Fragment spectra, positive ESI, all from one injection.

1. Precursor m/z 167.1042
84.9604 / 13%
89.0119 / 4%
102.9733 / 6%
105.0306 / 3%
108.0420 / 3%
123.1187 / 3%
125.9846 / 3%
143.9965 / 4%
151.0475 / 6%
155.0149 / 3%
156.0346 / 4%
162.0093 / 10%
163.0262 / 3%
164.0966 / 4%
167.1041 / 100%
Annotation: Ion formula probably C6H11N6+. This scan alone may not settle the call. Eluted at 2.0 min.

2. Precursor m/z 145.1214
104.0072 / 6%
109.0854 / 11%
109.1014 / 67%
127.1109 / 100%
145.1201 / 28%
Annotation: Ion C8H17O2+, likely [M+H]+ of C8H16O2; structure open. Eluted at 2.0 min.
Peaks:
- 109.1014: C8H13+
- 127.1109: C8H15O+
- 145.1201: C8H17O2+ (precursor)
Chance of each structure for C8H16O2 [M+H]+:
- Tetrahydro-2,5-dimethyl-2H-pyranmethanol, CC1CCC(C)(CO)OC1, p=0.12
- 2-ethyl-5,5-dimethyloxolan-2-ol, CCC1(O)CCC(C)(C)O1, p=0.06
- 2,3,6-trimethyloxan-2-ol, CC1CCC(C)C(C)(O)O1, p=0.05
- other, p=0.77

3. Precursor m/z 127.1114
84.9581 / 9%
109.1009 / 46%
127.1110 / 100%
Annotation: Ion C8H15O+, likely [M+H]+ of C8H14O; structure open. Eluted at 2.0 min.
Peaks:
- 109.1009: C8H13+
- 127.1110: C8H15O+ (precursor)

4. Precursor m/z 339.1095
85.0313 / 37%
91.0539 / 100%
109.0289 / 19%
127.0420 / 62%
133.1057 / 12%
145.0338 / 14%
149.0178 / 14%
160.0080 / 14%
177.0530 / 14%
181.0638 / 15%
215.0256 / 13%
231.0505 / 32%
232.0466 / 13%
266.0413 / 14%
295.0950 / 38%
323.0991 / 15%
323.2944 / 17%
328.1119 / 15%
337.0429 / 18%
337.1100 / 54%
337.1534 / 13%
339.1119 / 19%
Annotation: Ion formula probably C16H19O8+. This scan alone may not settle the call. Much of the strong signal is not assigned to this ion. Eluted at 2.2 min.

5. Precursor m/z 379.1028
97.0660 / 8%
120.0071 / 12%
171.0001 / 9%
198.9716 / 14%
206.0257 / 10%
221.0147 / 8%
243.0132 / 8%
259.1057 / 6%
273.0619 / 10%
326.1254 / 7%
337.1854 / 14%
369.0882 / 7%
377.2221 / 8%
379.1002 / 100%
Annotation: Ion formula probably C16H20NaO9+. This ion alone may not settle the call. Eluted at 2.2 min.

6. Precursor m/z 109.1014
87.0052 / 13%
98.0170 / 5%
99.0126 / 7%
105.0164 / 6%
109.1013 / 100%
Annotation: Ion formula probably C8H13+. This scan alone may not settle the call. Eluted at 2.2 min.

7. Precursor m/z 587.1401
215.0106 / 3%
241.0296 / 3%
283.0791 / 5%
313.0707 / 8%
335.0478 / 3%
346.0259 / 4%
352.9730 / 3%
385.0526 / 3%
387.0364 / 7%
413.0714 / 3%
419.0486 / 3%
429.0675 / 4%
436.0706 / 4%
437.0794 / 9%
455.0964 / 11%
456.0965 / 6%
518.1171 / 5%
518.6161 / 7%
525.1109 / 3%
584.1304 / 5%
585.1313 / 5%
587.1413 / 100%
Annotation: Ion formula probably C26H28NaO14+. This scan alone may not settle the call. Eluted at 2.3 min.
Peaks:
- 387.0364: C18H11O10+
- 429.0675: C17H17O13+
- 437.0794: C21H18NaO9+
- 587.1413: C26H28NaO14+ (precursor)
Chance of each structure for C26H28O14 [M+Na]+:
- Isovitexin 2''-O-arabinoside, O=c1cc(-c2ccc(O)cc2)oc2cc(O)c(C3OC(CO)C(O)C(O)C3OC3OCC(O)C(O)C3O)c(O)c12, p=0.15
- O=c1cc(-c2ccc(O)cc2)oc2c(C3OC(CO)C(O)C(O)C3OC3OC(CO)C(O)C3O)c(O)cc(O)c12, p=0.12
- O=c1cc(-c2ccc(O)cc2)oc2c(C3OC(CO)C(O)C(O)C3OC3OCC(O)C(O)C3O)c(O)cc(O)c12, p=0.03
- O=c1cc(-c2ccc(O)cc2)oc2c(C3OC(CO)C(OC4OCC(O)C(O)C4O)C(O)C3O)c(O)cc(O)c12, p=0.03
- Ficuflavoside, O=c1cc(-c2ccc(O)cc2)oc2c(C3OC(CO)C(O)C(O)C3OC3OCC(O)(CO)C3O)c(O)cc(O)c12, p=0.03
- other, p=0.64

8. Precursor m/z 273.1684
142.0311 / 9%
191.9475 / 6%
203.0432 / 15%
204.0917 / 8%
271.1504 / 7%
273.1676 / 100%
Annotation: Composition C12H26NaO5+; not identified further. This ion alone may not settle the call. Eluted at 2.4 min.

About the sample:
Organism or sample type: Citrus sinensis
MS platform: maXis 4G
Sample metadata: material: leaf; extract: ethanol (100%)
Study: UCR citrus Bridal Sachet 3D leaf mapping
Tags: citrus, orange, HLB, greening, leaf
MassIVE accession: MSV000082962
